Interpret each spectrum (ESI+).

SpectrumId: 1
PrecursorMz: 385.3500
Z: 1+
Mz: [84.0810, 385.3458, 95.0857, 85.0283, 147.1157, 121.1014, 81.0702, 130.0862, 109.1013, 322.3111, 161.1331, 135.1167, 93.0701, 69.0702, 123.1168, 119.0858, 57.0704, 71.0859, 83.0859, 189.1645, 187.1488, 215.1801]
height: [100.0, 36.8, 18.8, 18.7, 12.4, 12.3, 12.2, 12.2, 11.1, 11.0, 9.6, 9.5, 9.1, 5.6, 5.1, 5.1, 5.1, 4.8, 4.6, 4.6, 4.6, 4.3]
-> Fragments with one fitting formula: 161.1331 C12H17+, 135.1167 C10H15+, 123.1168 C9H15+, 121.1014 C9H13+, 119.0858 C9H11+, 109.1013 C8H13+, 95.0857 C7H11+, 93.0701 C7H9+, 85.0283 C4H5O2+, 84.0810 C5H10N+, 81.0702 C6H9+, 69.0702 C5H9+, 57.0704 C4H9+. Elutes at 5.1 min.

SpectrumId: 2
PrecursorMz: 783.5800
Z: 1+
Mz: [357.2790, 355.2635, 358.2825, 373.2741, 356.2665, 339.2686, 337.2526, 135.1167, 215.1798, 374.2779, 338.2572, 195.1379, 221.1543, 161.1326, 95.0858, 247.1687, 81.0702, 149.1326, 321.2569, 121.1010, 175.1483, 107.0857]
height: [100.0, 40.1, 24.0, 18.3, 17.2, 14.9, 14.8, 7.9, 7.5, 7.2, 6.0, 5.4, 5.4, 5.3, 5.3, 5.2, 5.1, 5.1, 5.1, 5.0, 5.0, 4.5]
ann: ["C24H37O2+", "C24H35O2+", null, "C24H37O3+", null, "C24H35O+", "C24H33O+", "C10H15+", "C16H23+", null, null, "C12H19O2+", "C14H21O2+", "C12H17+", "C7H11+", "C16H23O2+", "C6H9+", "C11H17+", "C24H33+", "C9H13+", "C13H19+", "C8H11+"]
-> [M+H]+ of C48H78O8; a weak lead is CC(CCC(=O)O)C1CCC2C3C(O)CC4CC(OC(=O)CCC(C)C5CCC6C7C(O)CC8CC(O)CCC8(C)C7CC(O)C56C)CCC4(C)C3CCC12C or something close to it. Confidence 0.51. Elutes at 5.0 min.
Structure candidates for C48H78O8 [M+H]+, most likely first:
- 0.38 CC(CCC(=O)O)C1CCC2C3C(O)CC4CC(OC(=O)CCC(C)C5CCC6C7C(O)CC8CC(O)CCC8(C)C7CC(O)C56C)CCC4(C)C3CCC12C
- 0.10 CC(CCC(=O)OC1CCC2(C)C(C1)CC(O)C1C2CC(O)C2(C)C(C(C)CCC(=O)O)CCC12)C1CCC2C3CCC4CC(O)CCC4(C)C3CC(O)C12C
- 0.07 CC(CCC(=O)OC1CCC2(C)C(C1)CC(O)C1C2CC(O)C2(C)C(C(C)CCC(=O)O)CCC12)C1CCC2C3C(O)CC4CC(O)CCC4(C)C3CCC12C
- 0.45 something else

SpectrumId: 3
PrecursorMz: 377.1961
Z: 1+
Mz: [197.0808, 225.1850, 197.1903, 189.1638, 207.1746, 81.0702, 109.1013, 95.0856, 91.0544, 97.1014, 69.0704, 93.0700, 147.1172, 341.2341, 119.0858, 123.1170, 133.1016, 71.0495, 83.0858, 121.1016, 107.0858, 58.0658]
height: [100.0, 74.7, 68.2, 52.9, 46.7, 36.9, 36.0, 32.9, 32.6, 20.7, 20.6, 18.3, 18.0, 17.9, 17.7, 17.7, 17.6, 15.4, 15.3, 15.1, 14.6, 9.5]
ann: ["C10H13O4+", "C14H25O2+", "C13H25O+", "C14H21+", "C14H23O+", "C6H9+", "C8H13+", "C7H11+", "C7H7+", "C7H13+", "C5H9+", "C7H9+", "C11H15+", null, "C9H11+", "C9H15+", "C10H13+", "C4H7O+", "C6H11+", "C9H13+", "C8H11+", null]
-> C21H29O6+; most likely C21H28O6 as [M+H]+. No structure assigned. Confidence 0.74. Elutes at 5.0 min.

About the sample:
Sample origin: Mus musculus
Instrument: Q Exactive
Study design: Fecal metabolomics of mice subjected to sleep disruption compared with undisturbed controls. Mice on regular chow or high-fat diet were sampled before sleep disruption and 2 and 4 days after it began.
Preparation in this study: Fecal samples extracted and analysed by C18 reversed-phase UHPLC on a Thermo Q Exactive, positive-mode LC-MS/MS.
Latitude and longitude as deposited: 42.06 N, 87.67 W
Medium: high-fat diet
Treatment: control (no sleep disruption)
Time: day 4 of sleep disruption
Material: feces
Strain: C57BL/6N
Method: C18 RP UHPLC, Q Exactive, positive mode
Dataset: ONR MouseStudy
Repository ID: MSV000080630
